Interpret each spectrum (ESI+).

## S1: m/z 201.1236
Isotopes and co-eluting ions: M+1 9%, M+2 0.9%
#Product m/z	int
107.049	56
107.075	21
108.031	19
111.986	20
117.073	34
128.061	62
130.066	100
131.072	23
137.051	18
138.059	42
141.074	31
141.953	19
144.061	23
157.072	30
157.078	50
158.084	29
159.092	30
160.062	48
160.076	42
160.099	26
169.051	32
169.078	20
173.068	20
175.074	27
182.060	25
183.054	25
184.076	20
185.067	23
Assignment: Unknown. Elutes at 112 s. Collision energy 15.

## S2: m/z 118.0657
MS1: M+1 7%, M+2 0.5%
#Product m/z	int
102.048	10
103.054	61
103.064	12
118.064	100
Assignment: Best ion formula, uncertain: C8H8N+. This scan alone may not settle the call. Elutes at 118 s. Collision energy 15.

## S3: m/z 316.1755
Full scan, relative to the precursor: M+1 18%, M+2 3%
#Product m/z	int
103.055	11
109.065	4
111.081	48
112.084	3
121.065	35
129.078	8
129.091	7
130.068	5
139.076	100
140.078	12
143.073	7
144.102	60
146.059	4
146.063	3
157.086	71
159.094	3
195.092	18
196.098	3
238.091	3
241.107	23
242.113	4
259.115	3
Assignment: Best ion formula, uncertain: C15H26NO6+. Elutes at 126 s. Collision energy 15.
Annotated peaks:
  103.055: C8H7+
  111.081: C7H11O+
  121.065: C8H9O+ loss of C7H17NO5
  129.091: C7H13O2+ loss of C8H13NO4
  139.076: C8H11O2+ loss of C7H15NO4
  144.102: C7H14NO2+ loss of C8H12O4
  157.086: C8H13O3+ loss of C7H13NO3
  241.107: C12H17O5+ loss of C3H9NO

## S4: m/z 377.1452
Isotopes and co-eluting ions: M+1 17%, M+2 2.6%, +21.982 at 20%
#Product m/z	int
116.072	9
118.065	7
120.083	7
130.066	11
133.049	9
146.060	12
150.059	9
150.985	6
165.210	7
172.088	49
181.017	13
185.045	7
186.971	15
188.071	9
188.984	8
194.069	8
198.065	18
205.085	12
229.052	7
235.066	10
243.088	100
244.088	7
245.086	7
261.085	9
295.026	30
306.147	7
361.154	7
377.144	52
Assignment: [M+H]+ of C17H20N4O6; best candidate, uncertain: Riboflavin, Cc1cc2nc3c(=O)[nH]c(=O)nc-3n(CC(O)C(O)C(O)CO)c2cc1C. Class: Pteridines and derivatives. Elutes at 133 s. Collision energy 15.
Annotated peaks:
  116.072: C5H10NO2+
  118.065: C8H8N+
  130.066: C9H8N+
  133.049: C5H9O4+
  146.060: C9H8NO+
  172.088: C10H10N3+
  188.071: C11H10NO2+ loss of C6H11N3O4
  198.065: C11H8N3O+ loss of C6H13NO5
  235.066: C6H11N4O6+ loss of C11H10
  245.086: C8H13N4O5+ loss of C9H8O
  261.085: C8H13N4O6+ loss of C9H8
  306.147: C15H20N3O4+ loss of C2HNO2
  377.144: C17H21N4O6+ (precursor)
Ranked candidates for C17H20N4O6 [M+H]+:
  Riboflavin, Cc1cc2nc3c(=O)[nH]c(=O)nc-3n(CC(O)C(O)C(O)CO)c2cc1C (63%)
  Cc1cc2nc(-c3nnco3)c(=O)n(CC(O)C(O)C(O)CO)c2cc1C (9%)
  Cc1cc2nc3[nH]c(=O)n(CC(O)C(O)C(O)CO)c(=O)c3nc2cc1C (7%)
  Cc1cc2nc3c(=O)[nH]c(=O)[nH]c3nc2cc1CCC(O)C(O)C(O)CO (4%)
  Cc1cccc2c1nc1c(=O)n(C)c(=O)nc-1n2CC(O)C(O)C(O)CO (4%)
  not listed (13%)

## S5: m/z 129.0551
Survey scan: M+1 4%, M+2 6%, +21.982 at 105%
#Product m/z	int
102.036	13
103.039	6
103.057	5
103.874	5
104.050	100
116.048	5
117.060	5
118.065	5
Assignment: Best ion formula, uncertain: C6H9O3+. May be an in-source fragment. Some main peaks are unassigned, so the spectrum may be mixed. Elutes at 110 s. Collision energy 15.

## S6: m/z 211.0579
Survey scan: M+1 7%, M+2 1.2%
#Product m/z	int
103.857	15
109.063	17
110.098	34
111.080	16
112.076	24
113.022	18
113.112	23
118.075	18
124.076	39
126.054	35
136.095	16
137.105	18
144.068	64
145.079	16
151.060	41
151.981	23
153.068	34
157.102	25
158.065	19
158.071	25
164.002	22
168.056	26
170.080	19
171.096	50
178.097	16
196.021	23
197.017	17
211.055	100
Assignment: Unassigned. Elutes at 121 s. Collision energy 15.

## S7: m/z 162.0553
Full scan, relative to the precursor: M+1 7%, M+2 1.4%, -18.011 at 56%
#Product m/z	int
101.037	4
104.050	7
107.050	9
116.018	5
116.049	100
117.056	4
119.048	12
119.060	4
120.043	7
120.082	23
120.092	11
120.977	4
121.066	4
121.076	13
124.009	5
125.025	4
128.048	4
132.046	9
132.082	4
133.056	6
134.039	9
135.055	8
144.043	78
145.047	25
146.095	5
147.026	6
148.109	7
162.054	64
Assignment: Ion C9H8NO2+, likely [M+H]+ of C9H7NO2; structure open. Elutes at 122 s. Collision energy 15.
Annotated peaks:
  104.050: C7H6N+ loss of C2H2O2
  107.050: C7H7O+ loss of C2HNO
  116.049: C8H6N+ loss of CH2O2
  119.048: C8H7O+ loss of HNCO
  120.043: C7H6NO+ loss of C2H2O
  132.046: C8H6NO+ loss of CH2O
  144.043: C9H6NO+ loss of H2O
  162.054: C9H8NO2+ (precursor)

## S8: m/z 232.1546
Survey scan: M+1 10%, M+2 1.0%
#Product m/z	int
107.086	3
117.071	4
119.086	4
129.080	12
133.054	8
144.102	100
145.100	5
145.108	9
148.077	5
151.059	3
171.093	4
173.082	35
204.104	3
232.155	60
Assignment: Best ion formula, uncertain: C11H22NO4+. Elutes at 113 s. Collision energy 15.
Annotated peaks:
  144.102: C7H14NO2+ loss of C4H8O2
  148.077: C9H10NO+ loss of C2H12O3
  173.082: C8H13O4+ loss of C3H9N
  232.155: C11H22NO4+ (precursor)

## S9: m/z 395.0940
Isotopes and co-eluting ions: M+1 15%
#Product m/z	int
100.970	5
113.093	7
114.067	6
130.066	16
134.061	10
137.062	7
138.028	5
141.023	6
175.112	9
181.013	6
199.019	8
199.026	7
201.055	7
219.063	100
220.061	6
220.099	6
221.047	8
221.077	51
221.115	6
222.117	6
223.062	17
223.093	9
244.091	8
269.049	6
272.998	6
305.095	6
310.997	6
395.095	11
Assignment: Best ion formula, uncertain: C16H20NaO10+. This scan alone may not settle the call. Elutes at 133 s. Collision energy 15.
Annotated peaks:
  175.112: C12H15O+
  181.013: C8H5O5+
  201.055: C12H9O3+ loss of C4H11NaO7
  219.063: C10H12NaO4+ loss of C6H8O6
  221.077: C10H14NaO4+ loss of C6H6O6
  223.093: C10H16NaO4+ loss of C6H4O6
  395.095: C16H20NaO10+ (precursor)

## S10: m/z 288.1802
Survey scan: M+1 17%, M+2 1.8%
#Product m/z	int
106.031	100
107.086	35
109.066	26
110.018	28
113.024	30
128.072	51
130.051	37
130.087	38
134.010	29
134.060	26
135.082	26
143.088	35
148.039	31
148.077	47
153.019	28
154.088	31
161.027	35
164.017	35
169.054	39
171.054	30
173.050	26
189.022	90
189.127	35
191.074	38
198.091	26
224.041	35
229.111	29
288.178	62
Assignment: Fragments with one fitting formula: 154.088 C8H12NO2+, 128.072 C6H10NO2+, 113.024 C5H5O3+, 109.066 C7H9O+, 107.086 C8H11+. Elutes at 127 s. Collision energy 15.

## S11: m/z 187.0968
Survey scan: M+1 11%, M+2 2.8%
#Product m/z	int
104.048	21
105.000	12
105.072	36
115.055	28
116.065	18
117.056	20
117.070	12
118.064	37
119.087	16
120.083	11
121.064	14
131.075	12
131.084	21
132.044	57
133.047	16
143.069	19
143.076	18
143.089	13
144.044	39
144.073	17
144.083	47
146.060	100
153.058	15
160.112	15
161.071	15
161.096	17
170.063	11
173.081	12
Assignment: Fragments with one fitting formula: 119.087 C9H11+. Elutes at 130 s. Collision energy 15.

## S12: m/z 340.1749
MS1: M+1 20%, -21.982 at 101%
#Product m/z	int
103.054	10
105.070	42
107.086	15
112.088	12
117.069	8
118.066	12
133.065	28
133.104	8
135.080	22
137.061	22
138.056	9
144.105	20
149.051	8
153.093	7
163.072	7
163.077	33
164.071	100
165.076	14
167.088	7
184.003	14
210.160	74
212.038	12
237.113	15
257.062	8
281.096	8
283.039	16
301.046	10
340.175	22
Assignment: Ion C17H26NO6+, likely [M+H]+ of C17H25NO6; structure open. This scan alone may not settle the call. Elutes at 131 s. Collision energy 15.
Annotated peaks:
  103.054: C8H7+
  105.070: C8H9+
  107.086: C8H11+
  117.069: C9H9+
  118.066: C8H8N+
  133.065: C9H9O+
  135.080: C9H11O+
  137.061: C8H9O2+
  138.056: C7H8NO2+
  153.093: C9H13O2+ loss of C8H13NO4
  163.077: C10H11O2+ loss of C7H15NO4
  164.071: C9H10NO2+ loss of C8H16O4
  237.113: C13H17O4+ loss of C4H9NO2
  340.175: C17H26NO6+ (precursor)
Ranked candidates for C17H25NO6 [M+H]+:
  COc1cc(CCC(=O)OC(CC(=O)[O-])C[N+](C)(C)C)ccc1O (in silico) (12%)
  not listed (88%)

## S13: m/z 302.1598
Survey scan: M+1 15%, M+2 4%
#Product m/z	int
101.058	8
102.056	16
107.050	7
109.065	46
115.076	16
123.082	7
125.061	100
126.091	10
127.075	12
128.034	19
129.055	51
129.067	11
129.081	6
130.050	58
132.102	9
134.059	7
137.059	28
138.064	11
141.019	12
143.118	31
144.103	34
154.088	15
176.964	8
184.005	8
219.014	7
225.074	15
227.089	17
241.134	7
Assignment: Best ion formula, uncertain: C14H24NO6+. Elutes at 113 s. Collision energy 15.
Annotated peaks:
  102.056: C4H8NO2+
  107.050: C7H7O+ loss of C7H17NO5
  109.065: C7H9O+ loss of C7H15NO5
  115.076: C6H11O2+ loss of C8H13NO4
  125.061: C7H9O2+ loss of C7H15NO4
  126.091: C7H12NO+ loss of C7H12O5
  127.075: C7H11O2+ loss of C7H13NO4
  128.034: C5H6NO3+ loss of C9H18O3
  129.055: C6H9O3+ loss of C8H15NO3
  130.050: C5H8NO3+ loss of C9H16O3
  132.102: C6H14NO2+ loss of C8H10O4
  134.059: C8H8NO+ loss of C6H16O5
  137.059: C8H9O2+ loss of C6H15NO4
  141.019: C6H5O4+ loss of C8H19NO2
  144.103: C7H14NO2+ loss of C7H10O4
  154.088: C8H12NO2+ loss of C6H12O4

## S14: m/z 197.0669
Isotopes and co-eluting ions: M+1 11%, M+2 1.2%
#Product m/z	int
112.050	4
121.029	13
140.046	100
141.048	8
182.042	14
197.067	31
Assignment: [M+H]+ of C7H8N4O3; best candidate, uncertain: 1,7-dimethyluric acid, Cn1c(=O)[nH]c2[nH]c(=O)n(C)c2c1=O. Elutes at 114 s. Collision energy 15.
Annotated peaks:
  112.050: C4H6N3O+ loss of C3H3NO2
  140.046: C5H6N3O2+ loss of C2H3NO
  197.067: C7H9N4O3+ (precursor)
Ranked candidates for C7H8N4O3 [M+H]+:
  1,7-dimethyluric acid, Cn1c(=O)[nH]c2[nH]c(=O)n(C)c2c1=O (60%)
  1,3-dimethyluric acid, Cn1c(=O)c2[nH]c(=O)[nH]c2n(C)c1=O (4%)
  not listed (36%)

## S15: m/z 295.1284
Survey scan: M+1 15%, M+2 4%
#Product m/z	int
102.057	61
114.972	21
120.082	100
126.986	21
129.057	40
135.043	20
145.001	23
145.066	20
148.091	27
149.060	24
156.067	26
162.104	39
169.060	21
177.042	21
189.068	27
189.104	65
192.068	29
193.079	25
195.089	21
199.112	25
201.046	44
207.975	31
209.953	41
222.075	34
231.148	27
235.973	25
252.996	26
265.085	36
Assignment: Composition C14H19N2O5+; not identified further. This scan alone may not settle the call. Some main peaks are unassigned, so the spectrum may be mixed. Elutes at 127 s. Collision energy 15.

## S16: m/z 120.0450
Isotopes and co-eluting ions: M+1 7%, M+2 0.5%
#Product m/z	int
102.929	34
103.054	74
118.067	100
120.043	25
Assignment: Best ion formula, uncertain: C7H6NO+. May be an in-source fragment. Some main peaks are unassigned, so the spectrum may be mixed. Elutes at 126 s. Collision energy 15.

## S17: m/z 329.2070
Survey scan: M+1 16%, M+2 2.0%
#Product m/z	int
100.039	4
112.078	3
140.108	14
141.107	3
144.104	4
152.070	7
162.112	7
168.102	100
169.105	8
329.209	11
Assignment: Best ion formula, uncertain: C16H29N2O5+. Elutes at 130 s. Collision energy 15.
Annotated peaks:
  100.039: C4H6NO2+
  140.108: C8H14NO+ loss of C8H15NO4
  152.070: C8H10NO2+ loss of C8H19NO3
  162.112: C7H16NO3+ loss of C9H13NO2
  168.102: C9H14NO2+ loss of C7H15NO3
  329.209: C16H29N2O5+ (precursor)
Ranked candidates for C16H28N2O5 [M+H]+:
  C[N+](C)(C)CC(CC(=O)[O-])OC(=O)CCC(=O)N1CCCCC1 (in silico) (21%)
  not listed (79%)

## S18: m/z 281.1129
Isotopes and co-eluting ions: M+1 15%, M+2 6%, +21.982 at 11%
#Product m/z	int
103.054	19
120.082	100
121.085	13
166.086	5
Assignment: [M+H]+ of C13H16N2O5; best candidate, uncertain: beta-aspartyl-phenylalanine, NC(CC(=O)NC(Cc1ccccc1)C(=O)O)C(=O)O. Elutes at 122 s. Collision energy 15.
Annotated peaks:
  103.054: C8H7+ loss of C5H10N2O5
  120.082: C8H10N+ loss of C5H7NO5
  166.086: C9H12NO2+ loss of C4H5NO3
Ranked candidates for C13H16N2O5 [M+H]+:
  beta-aspartyl-phenylalanine, NC(CC(=O)NC(Cc1ccccc1)C(=O)O)C(=O)O (54%)
  Asp-Phe, NC(CC(=O)O)C(=O)NC(Cc1ccccc1)C(=O)O (6%)
  not listed (40%)

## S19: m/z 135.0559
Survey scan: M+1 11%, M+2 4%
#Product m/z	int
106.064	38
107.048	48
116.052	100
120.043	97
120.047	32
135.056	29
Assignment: Best ion formula, uncertain: C7H7N2O+. This scan alone may not settle the call. Some main peaks are unassigned, so the spectrum may be mixed. Elutes at 121 s. Collision energy 15.

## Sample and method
Mass spectrometer: Waters SYNAPT G2-S
